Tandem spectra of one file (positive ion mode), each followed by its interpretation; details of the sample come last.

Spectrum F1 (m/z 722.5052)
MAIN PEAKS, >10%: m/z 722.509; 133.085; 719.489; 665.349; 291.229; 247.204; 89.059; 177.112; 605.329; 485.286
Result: Ion formula C37H72NO12+; adduct and structure open. This scan alone may not settle the call. RT = 380 s

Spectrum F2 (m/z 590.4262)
MAIN PEAKS, >10%: m/z 590.428 [C31H60NO9+ precursor]; 573.400 [C31H57O9+ (NH3 lost)]; 89.059; 133.085; 291.230 [C19H31O2+]; 574.404; 247.203; 121.062; 165.088; 587.365
Result: [M+NH4]+ of C31H56O9; best candidate, uncertain: CCCCCCCCCc1ccc(OCCOCCOCCOCCOCCOCCOCCOCCO)cc1. This scan alone may not settle the call. (p = 0.62). RT = 383 s.
Structure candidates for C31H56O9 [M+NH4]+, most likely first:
  CCCCCCCCCc1ccc(OCCOCCOCCOCCOCCOCCOCCOCCO)cc1 (0.62)
  other (0.38)

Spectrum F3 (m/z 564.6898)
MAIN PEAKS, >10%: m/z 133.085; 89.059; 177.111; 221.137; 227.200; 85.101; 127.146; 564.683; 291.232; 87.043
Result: Small ions: 89.059 C4H9O2+, 87.043 C4H7O2+, 85.101 C6H13+. Possible markers: 89.059 (polyethylene glycol unit). No formula scored well. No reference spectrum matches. RT = 368 s

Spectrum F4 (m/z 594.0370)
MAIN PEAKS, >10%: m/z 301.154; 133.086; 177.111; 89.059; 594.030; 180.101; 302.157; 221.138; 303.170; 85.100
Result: Small ions: 89.059 C4H9O2+, 85.100 C6H13+. Possible markers: 89.059 (polyethylene glycol unit). No formula scored well. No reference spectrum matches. RT = 368 s

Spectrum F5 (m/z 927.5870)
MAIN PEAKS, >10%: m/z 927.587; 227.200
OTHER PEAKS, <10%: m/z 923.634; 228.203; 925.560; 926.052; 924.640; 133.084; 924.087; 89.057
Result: Tentative composition C44H88NaO18+. This scan alone may not settle the call. RT = 369 s

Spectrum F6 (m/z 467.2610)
MAIN PEAKS, >10%: m/z 227.200 [C14H27O2+]; 467.261 [C23H40NaO8+ precursor]; 228.203
OTHER PEAKS, <10%: m/z 407.239 [C21H36NaO6+ (C2H4O2 lost)]; 465.286; 347.218 [C19H32NaO4+]; 464.283; 408.247; 229.200; 109.099
Result: C23H40NaO8+; most likely C23H40O8 as [M+Na]+. No structure assigned. (p = 0.85). RT = 380 s

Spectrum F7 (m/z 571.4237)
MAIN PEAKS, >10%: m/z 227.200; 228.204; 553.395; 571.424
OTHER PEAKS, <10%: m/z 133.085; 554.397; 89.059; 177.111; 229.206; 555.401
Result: Ranked ion formulas (unconfirmed): C33H55N4O4+ (score 0.15, explains 67%). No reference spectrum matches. RT = 374 s

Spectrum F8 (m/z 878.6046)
MAIN PEAKS, >10%: m/z 227.200 [C14H27O2+]; 878.605 [C42H88NO17+ precursor]; 228.204
OTHER PEAKS, <10%: m/z 133.085 [C6H13O3+]; 89.059 [C4H9O2+]; 877.074; 177.112 [C8H17O4+]; 291.229; 876.576; 247.206
Result: [M+NH4]+ of C42H84O17; probably CCCCCCCCCCCC(=O)OCCOCCOCCOCCOCCOCCOCCOCCOCCOCCOCCOCCOCCOCCOCCO or a near isomer. Class: Fatty Acyls. (p = 0.76). RT = 369 s.
Structure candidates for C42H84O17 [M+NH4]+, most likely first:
  CCCCCCCCCCCC(=O)OCCOCCOCCOCCOCCOCCOCCOCCOCCOCCOCCOCCOCCOCCOCCO (0.76)
  other (0.24)

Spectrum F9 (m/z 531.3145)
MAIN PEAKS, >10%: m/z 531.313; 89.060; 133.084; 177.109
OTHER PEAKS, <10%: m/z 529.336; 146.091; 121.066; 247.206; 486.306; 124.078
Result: Tentative composition C27H47O10+. This scan alone may not settle the call. RT = 364 s

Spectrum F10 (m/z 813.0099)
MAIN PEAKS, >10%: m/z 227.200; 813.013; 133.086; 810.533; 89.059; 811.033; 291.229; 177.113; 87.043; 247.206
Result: Small ions: 89.059 C4H9O2+, 87.043 C4H7O2+. Possible markers: 89.059 (polyethylene glycol unit). No formula scored well. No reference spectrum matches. RT = 369 s

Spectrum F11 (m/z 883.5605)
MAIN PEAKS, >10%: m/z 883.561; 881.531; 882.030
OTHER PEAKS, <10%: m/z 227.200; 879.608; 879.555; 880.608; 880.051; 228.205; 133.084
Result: Tentative composition C42H84NaO17+. RT = 368 s

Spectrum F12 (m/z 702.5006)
MAIN PEAKS, >10%: m/z 227.200 [C14H27O2+]; 702.501 [C34H72NO13+ precursor]; 228.203; 685.474 [C34H69O13+ (NH3 lost)]
OTHER PEAKS, <10%: m/z 133.085 [C6H13O3+]; 89.059 [C4H9O2+]; 686.478; 177.111 [C8H17O4+]; 221.139; 700.968
Result: [M+NH4]+ of C34H68O13; probably CCCCCCCCCCCC(=O)OCCOCCOCCOCCOCCOCCOCCOCCOCCOCCOCCO or a near isomer. Class: Fatty Acyls. (p = 0.76). RT = 371 s.
Structure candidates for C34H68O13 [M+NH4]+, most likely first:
  CCCCCCCCCCCC(=O)OCCOCCOCCOCCOCCOCCOCCOCCOCCOCCOCCO (0.76)
  other (0.24)

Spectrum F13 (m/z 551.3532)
MAIN PEAKS, >10%: m/z 551.354 [C29H52NaO8+ precursor]; 231.210 [C17H27+]
OTHER PEAKS, <10%: m/z 493.269; 433.256 [C23H38NaO6+]; 227.199 [C14H27O2+]; 89.060; 373.238; 133.085; 411.274 [C23H39O6+]; 494.278
Result: Tentative composition C29H52NaO8+. This ion alone may not settle the call. (p = 0.62). RT = 384 s

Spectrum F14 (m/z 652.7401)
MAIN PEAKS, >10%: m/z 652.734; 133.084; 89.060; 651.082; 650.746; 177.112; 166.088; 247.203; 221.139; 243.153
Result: Small ions: 89.060 C4H9O2+. Possible markers: 89.060 (polyethylene glycol unit). No formula scored well. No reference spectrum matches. RT = 366 s

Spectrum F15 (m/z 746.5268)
MAIN PEAKS, >10%: m/z 227.200 [C14H27O2+]; 746.526 [C36H76NO14+ precursor]; 228.203
OTHER PEAKS, <10%: m/z 133.086 [C6H13O3+]; 729.502 [C36H73O14+ (NH3 lost)]; 89.059 [C4H9O2+]; 685.475 [C34H69O13+ (C2H7NO lost)]; 177.111; 730.505; 686.476
Result: [M+NH4]+ of C36H72O14; probably CCCCCCCCCCCC(=O)OCCOCCOCCOCCOCCOCCOCCOCCOCCOCCOCCOCCO or a near isomer. Class: Fatty Acyls. (p = 0.72). RT = 373 s.
Structure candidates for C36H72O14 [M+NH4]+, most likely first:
  CCCCCCCCCCCC(=O)OCCOCCOCCOCCOCCOCCOCCOCCOCCOCCOCCOCCO (0.72)
  other (0.28)

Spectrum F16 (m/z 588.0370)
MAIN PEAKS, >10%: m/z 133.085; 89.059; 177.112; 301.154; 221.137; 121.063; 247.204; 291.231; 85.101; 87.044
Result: Small ions: 89.059 C4H9O2+, 87.044 C4H7O2+, 85.101 C6H13+. Possible markers: 89.059 (polyethylene glycol unit). No formula scored well. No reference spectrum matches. RT = 368 s

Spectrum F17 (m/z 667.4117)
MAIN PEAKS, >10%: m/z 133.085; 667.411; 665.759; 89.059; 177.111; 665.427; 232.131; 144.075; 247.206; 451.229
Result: Small ions: 89.059 C4H9O2+. Possible markers: 89.059 (polyethylene glycol unit). No formula scored well. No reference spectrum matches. RT = 366 s

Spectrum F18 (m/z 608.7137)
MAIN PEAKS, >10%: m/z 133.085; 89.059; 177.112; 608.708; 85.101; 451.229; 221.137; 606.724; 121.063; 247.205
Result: Small ions: 89.059 C4H9O2+, 85.101 C6H13+. Possible markers: 89.059 (polyethylene glycol unit). No formula scored well. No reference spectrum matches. RT = 368 s

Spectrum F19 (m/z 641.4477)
MAIN PEAKS, >10%: m/z 227.200 [C14H27O2+]; 228.204; 641.449 [C32H65O12+ precursor]
OTHER PEAKS, <10%: m/z 133.085 [C6H13O3+]; 89.059 [C4H9O2+]; 177.111; 359.279; 221.138; 271.226; 229.205
Result: [M+H]+ of C32H64O12; probably CCCCCCCCCCCC(=O)OCCOCCOCCOCCOCCOCCOCCOCCOCCOCCO or a near isomer. Class: Fatty Acyls. (p = 0.78). RT = 372 s.
Structure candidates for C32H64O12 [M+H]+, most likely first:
  CCCCCCCCCCCC(=O)OCCOCCOCCOCCOCCOCCOCCOCCOCCOCCO (0.78)
  other (0.22)

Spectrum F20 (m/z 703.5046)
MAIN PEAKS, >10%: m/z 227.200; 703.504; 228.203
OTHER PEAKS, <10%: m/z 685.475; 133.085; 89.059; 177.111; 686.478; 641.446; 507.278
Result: Tentative composition C34H72NO13+. What was isolated is the M+1 isotope of that ion. (p = 0.72). RT = 373 s

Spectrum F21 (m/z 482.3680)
MAIN PEAKS, >10%: m/z 227.200 [C14H27O2+]; 228.203; 465.343 [C24H49O8+ (NH3 lost)]
OTHER PEAKS, <10%: m/z 482.369 [C24H52NO8+ precursor]; 466.345; 133.086; 229.206; 177.111
Result: [M+NH4]+ of C24H48O8; probably CCCCCCCCCCCC(=O)OCCOCCOCCOCCOCCOCCO or a near isomer. Class: Fatty Acyls. (p = 0.77). RT = 374 s.
Structure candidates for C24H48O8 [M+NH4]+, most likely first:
  CCCCCCCCCCCC(=O)OCCOCCOCCOCCOCCOCCO (0.77)
  other (0.23)

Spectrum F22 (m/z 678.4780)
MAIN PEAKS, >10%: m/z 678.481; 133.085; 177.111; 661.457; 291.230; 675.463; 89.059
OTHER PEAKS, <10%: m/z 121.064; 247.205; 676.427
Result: C35H68NO11+; most likely C35H64O11 as [M+NH4]+. No structure assigned. RT = 380 s

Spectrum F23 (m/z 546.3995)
MAIN PEAKS, >10%: m/z 546.399 [C29H56NO8+ precursor]; 529.372 [C29H53O8+ (NH3 lost)]; 89.060; 291.230 [C19H31O2+]; 247.206 [C17H27O+]; 231.209 [C17H27+]; 530.373; 133.085; 403.232 [C20H35O8+]; 166.095
Result: [M+NH4]+ of C29H52O8; a weak lead is CCCCCCCCCc1ccc(OCCOCCOCCOCCOCCOCCOCCO)cc1 or something close to it. (p = 0.52). RT = 383 s.
Structure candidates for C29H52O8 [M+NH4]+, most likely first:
  CCCCCCC(C)(C)c1ccc(OCCOCCOCCOCCOCCOCCOCCO)cc1 (0.21)
  CCCCCCCCCc1ccc(OCCOCCOCCOCCOCCOCCOCCO)cc1 (0.12)
  other (0.67)

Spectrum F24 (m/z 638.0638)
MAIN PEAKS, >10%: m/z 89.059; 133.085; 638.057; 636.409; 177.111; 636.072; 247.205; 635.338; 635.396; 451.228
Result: Small ions: 89.059 C4H9O2+. Possible markers: 89.059 (polyethylene glycol unit). No formula scored well. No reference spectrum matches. RT = 365 s

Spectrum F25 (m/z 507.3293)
MAIN PEAKS, >10%: m/z 507.330 [C27H48NaO7+ precursor]; 227.201 [C14H27O2+]
OTHER PEAKS, <10%: m/z 133.085; 89.057; 505.316; 171.060; 232.132; 155.096; 228.203; 142.059
Result: C27H48NaO7+; most likely C27H48O7 as [M+Na]+. No structure assigned. Class: Benzene and substituted derivatives. This scan alone may not settle the call. (p = 0.84). RT = 382 s.
Structure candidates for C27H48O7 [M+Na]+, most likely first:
  CCCCCCC(C)(C)c1ccc(OCCOCCOCCOCCOCCOCCO)cc1 (0.39)
  CCC(C)CCC(CC)c1ccc(OCCOCCOCCOCCOCCOCCO)cc1 (0.03)
  CCC(C)(C)CC(C)(C)c1ccc(OCCOCCOCCOCCOCCOCCO)cc1 (in silico) (0.03)
  other (0.55)

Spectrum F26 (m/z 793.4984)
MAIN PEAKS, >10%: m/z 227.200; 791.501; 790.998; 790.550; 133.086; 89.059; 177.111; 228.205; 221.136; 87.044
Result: Small ions: 89.059 C4H9O2+, 87.044 C4H7O2+. Possible markers: 89.059 (polyethylene glycol unit). No formula scored well. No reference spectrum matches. RT = 369 s

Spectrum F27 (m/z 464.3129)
MAIN PEAKS, >10%: m/z 464.311 [C23H47NO6P+ precursor]; 292.298 [C20H38N+]; 446.300 [C23H45NO5P+ (H2O lost)]; 227.199 [C14H27O2+]; 199.167; 310.311 [C20H40NO+]
OTHER PEAKS, <10%: m/z 390.274 [C20H41NO4P+ (C3H6O2 lost)]; 293.300; 407.233; 347.219
Result: Tentatively the lipid LPE O-18:2 (C23H46NO6P, [M+H]+). (p = 0.58). RT = 364 s

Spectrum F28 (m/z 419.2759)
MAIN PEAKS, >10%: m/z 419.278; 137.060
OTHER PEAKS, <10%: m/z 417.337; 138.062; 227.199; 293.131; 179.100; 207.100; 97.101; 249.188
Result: Ion formula C23H40NaO5+; adduct and structure open. This ion alone may not settle the call. RT = 387 s

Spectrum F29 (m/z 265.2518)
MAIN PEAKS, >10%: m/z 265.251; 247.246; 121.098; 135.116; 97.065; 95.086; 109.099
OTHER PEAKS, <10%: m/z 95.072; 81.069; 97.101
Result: Ion formula C18H33O+; adduct and structure open. Possibly formed in the source. RT = 386 s

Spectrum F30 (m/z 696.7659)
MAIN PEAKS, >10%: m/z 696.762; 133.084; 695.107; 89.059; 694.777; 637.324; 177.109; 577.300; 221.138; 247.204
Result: Small ions: 89.059 C4H9O2+. Possible markers: 89.059 (polyethylene glycol unit). No formula scored well. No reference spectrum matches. RT = 365 s

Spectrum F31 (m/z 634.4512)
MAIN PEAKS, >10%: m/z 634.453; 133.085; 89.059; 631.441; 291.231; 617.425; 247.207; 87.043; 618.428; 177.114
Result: Ion formula C33H64NO10+; adduct and structure open. This scan alone may not settle the call. RT = 380 s

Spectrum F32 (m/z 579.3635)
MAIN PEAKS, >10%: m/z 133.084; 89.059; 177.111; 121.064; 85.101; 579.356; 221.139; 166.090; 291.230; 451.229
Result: Small ions: 89.059 C4H9O2+, 85.101 C6H13+. Possible markers: 89.059 (polyethylene glycol unit). No formula scored well. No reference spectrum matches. RT = 367 s

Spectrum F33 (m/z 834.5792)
MAIN PEAKS, >10%: m/z 227.200 [C14H27O2+]; 834.579 [C40H84NO16+ precursor]; 228.203
OTHER PEAKS, <10%: m/z 133.085 [C6H13O3+]; 89.059 [C4H9O2+]; 817.549 [C40H81O16+ (NH3 lost)]; 177.111 [C8H17O4+]; 833.043; 832.546; 818.556
Result: [M+NH4]+ of C40H80O16; probably CCCCCCCCCCCC(=O)OCCOCCOCCOCCOCCOCCOCCOCCOCCOCCOCCOCCOCCOCCO or a near isomer. Class: Fatty Acyls. (p = 0.76). RT = 370 s.
Structure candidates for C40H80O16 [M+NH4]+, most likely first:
  CCCCCCCCCCCC(=O)OCCOCCOCCOCCOCCOCCOCCOCCOCCOCCOCCOCCOCCOCCO (0.76)
  other (0.24)

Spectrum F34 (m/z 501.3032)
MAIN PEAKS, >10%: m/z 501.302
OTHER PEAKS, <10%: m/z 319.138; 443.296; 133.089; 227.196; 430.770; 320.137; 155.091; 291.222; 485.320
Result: Tentative composition C24H46NaO9+. This scan alone may not settle the call. RT = 379 s

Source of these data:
Source: Homo sapiens
Instrument: maXis impact HD
This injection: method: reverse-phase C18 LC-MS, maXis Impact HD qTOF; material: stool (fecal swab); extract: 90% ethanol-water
Dataset: American Gut Phase 1 - Metabolomics
